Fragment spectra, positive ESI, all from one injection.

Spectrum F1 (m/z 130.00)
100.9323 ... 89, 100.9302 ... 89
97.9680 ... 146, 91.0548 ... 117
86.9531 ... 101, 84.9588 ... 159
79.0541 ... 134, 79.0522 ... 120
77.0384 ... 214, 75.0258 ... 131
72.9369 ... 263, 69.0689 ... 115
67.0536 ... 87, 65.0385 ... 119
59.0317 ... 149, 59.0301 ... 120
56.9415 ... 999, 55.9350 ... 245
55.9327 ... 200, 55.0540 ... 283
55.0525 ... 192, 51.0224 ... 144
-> No confident match or formula. Retention time: 13.2 min.

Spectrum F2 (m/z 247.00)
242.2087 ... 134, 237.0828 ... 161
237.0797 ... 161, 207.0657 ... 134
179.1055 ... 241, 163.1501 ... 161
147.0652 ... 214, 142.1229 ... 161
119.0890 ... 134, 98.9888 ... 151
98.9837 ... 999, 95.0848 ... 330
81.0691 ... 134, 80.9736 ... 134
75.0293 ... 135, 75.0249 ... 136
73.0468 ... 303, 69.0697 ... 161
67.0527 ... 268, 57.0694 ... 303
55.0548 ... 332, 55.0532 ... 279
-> Unassigned. Retention time: 13.2 min.

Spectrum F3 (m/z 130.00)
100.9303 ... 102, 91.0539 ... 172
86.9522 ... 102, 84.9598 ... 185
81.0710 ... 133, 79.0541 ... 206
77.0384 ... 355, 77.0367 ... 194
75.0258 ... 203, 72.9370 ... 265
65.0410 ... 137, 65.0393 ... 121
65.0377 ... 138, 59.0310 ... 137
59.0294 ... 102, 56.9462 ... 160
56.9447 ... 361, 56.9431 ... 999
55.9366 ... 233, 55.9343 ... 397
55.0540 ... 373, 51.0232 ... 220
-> No annotation. Retention time: 13.2 min.

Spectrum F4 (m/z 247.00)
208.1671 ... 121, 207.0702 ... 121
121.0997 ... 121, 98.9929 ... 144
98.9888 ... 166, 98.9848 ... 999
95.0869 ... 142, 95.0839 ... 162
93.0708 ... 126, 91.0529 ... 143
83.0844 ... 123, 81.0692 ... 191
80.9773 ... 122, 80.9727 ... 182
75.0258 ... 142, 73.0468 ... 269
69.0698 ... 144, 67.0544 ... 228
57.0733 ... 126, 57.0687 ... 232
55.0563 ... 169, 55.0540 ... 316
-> Low-mass fragments fit 67.0544 C5H7+, 55.0540 C4H7+. Retention time: 13.2 min.

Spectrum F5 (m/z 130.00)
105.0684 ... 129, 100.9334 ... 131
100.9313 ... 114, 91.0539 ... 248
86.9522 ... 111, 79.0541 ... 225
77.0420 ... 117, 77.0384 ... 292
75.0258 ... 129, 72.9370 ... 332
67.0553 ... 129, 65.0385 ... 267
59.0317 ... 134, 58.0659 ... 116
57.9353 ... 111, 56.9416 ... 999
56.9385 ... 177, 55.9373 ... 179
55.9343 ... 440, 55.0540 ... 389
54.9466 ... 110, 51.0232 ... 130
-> Unassigned. Retention time: 13.2 min.

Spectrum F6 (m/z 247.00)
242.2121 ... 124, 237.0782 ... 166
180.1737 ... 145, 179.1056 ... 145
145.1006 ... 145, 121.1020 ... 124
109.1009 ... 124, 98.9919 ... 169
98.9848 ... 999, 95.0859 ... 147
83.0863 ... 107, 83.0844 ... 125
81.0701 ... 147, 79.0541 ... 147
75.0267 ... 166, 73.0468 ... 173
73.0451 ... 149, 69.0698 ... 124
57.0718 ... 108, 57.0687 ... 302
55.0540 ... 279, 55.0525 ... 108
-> Low-mass fragments fit 79.0541 C6H7+, 55.0540 C4H7+. Retention time: 13.2 min.

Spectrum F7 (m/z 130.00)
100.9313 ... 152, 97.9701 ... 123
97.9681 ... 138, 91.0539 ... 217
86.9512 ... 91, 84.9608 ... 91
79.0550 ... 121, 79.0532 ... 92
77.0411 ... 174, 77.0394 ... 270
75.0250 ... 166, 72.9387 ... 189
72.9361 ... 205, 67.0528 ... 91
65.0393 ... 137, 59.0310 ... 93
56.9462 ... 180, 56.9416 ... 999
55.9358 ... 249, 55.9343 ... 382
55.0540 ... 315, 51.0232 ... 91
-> No annotation. Retention time: 13.2 min.

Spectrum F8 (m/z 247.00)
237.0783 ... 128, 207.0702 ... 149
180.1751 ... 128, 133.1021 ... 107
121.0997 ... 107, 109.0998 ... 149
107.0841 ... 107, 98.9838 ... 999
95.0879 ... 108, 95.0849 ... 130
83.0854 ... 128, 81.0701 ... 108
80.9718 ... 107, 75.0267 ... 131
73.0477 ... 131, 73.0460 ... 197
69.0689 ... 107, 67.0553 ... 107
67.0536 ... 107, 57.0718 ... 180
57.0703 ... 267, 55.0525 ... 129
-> No annotation. Retention time: 13.2 min.

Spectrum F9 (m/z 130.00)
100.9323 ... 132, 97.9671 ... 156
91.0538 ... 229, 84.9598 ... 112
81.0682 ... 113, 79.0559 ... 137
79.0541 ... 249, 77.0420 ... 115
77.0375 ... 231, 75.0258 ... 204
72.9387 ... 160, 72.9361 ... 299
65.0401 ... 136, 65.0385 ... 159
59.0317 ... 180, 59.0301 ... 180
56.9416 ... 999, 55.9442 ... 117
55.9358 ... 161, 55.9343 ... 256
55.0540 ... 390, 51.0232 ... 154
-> No confident match or formula. Retention time: 13.2 min.

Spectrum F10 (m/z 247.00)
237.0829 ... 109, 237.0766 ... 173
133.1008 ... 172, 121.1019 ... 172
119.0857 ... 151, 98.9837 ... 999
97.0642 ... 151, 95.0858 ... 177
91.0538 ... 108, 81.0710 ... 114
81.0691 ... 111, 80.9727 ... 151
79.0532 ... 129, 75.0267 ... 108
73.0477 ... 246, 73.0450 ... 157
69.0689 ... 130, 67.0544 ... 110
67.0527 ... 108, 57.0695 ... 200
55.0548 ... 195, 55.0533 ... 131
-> Low-mass fragments fit 91.0538 C7H7+, 67.0544 C5H7+. Retention time: 13.2 min.

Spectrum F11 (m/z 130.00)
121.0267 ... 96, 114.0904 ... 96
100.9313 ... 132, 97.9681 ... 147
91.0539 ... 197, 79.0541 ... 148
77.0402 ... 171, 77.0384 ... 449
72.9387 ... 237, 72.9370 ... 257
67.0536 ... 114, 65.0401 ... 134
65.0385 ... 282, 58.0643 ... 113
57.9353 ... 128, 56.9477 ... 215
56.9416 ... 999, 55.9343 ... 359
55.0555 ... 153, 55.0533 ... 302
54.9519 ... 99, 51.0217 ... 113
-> Unknown. Retention time: 13.2 min.

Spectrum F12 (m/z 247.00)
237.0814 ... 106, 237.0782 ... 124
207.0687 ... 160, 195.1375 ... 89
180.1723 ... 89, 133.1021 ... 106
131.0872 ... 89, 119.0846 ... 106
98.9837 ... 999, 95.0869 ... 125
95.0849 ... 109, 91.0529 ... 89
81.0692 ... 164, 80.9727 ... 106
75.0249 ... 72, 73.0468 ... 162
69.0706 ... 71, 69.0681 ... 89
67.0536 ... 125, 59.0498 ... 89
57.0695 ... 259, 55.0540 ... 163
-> Low-mass fragments fit 55.0540 C4H7+. Retention time: 13.2 min.

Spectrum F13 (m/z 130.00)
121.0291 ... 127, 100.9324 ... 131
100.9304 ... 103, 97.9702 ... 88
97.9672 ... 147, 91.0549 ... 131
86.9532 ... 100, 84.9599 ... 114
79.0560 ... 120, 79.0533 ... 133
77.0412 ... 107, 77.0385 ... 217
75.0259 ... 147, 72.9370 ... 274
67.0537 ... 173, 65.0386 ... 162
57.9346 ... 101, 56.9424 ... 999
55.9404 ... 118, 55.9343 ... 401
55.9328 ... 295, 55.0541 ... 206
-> No confident match or formula. Retention time: 13.2 min.

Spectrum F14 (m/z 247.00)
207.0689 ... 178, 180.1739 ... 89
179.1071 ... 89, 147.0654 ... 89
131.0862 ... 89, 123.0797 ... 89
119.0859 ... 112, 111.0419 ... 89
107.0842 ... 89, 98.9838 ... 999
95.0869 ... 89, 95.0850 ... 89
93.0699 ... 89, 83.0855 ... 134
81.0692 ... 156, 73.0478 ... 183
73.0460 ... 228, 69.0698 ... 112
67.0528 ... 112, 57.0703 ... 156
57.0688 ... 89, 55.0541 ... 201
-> Low-mass fragments fit 55.0541 C4H7+. Retention time: 13.2 min.

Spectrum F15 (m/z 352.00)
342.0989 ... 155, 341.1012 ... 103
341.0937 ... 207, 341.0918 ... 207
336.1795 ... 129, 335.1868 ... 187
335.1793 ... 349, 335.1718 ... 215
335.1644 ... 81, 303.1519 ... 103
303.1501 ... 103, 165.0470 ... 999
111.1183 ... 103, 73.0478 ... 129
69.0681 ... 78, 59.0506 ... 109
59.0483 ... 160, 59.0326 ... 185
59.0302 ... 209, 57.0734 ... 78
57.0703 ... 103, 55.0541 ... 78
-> Low-mass fragments fit 57.0703 C4H9+, 55.0541 C4H7+. Retention time: 13.2 min.

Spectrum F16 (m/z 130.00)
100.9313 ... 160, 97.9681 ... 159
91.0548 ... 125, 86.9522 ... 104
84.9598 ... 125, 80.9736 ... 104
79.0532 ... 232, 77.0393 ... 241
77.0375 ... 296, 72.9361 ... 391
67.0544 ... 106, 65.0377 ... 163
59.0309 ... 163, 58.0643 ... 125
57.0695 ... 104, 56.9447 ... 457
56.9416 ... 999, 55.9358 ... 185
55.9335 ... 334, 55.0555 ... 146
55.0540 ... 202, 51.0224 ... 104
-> Not annotated. Retention time: 13.2 min.

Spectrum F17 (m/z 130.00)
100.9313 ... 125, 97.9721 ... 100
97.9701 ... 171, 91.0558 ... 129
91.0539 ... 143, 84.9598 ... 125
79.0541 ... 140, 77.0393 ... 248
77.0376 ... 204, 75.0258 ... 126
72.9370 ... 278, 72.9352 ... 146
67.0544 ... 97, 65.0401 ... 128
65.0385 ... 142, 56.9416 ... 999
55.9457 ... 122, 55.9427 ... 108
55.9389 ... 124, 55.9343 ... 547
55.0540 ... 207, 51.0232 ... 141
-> Unknown. Retention time: 13.3 min.

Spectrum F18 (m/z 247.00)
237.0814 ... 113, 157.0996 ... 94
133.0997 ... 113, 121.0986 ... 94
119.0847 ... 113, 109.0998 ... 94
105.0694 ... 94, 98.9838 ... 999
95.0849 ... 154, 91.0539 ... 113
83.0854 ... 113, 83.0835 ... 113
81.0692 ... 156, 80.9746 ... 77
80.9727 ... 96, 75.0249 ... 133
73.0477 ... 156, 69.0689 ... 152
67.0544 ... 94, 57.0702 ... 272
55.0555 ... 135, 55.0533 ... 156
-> Low-mass fragments fit 91.0539 C7H7+, 67.0544 C5H7+. Retention time: 13.3 min.

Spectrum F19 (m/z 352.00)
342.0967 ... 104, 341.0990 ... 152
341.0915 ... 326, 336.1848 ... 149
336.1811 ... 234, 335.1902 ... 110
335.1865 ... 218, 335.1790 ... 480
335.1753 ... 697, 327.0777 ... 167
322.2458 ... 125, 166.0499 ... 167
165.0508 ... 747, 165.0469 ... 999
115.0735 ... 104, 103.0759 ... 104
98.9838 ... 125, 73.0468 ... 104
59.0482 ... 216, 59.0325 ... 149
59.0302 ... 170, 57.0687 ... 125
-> Not annotated. Retention time: 13.3 min.

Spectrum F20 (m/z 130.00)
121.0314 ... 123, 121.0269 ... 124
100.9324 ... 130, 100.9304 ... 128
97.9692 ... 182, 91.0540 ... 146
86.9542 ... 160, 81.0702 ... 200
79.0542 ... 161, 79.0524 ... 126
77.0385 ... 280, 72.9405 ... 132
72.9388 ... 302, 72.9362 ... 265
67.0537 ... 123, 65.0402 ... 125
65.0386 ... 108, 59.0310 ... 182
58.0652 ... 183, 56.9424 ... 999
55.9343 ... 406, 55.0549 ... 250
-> No confident match or formula. Retention time: 13.3 min.

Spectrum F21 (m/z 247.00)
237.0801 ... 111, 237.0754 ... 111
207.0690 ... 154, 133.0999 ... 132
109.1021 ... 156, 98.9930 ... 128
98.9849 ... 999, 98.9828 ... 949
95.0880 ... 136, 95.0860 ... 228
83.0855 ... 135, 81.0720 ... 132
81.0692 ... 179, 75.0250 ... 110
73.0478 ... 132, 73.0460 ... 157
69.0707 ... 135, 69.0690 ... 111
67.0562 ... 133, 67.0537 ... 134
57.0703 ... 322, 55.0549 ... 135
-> Unassigned. Retention time: 13.3 min.

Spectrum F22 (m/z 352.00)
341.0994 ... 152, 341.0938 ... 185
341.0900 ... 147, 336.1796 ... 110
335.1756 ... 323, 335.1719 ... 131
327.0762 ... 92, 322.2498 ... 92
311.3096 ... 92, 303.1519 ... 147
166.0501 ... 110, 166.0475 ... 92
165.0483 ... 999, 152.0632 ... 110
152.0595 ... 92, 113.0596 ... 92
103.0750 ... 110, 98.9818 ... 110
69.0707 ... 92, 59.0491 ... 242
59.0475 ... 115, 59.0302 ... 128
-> Low-mass fragments fit 113.0596 C6H9O2+, 103.0750 C5H11O2+, 59.0491 C3H7O+. Retention time: 13.3 min.

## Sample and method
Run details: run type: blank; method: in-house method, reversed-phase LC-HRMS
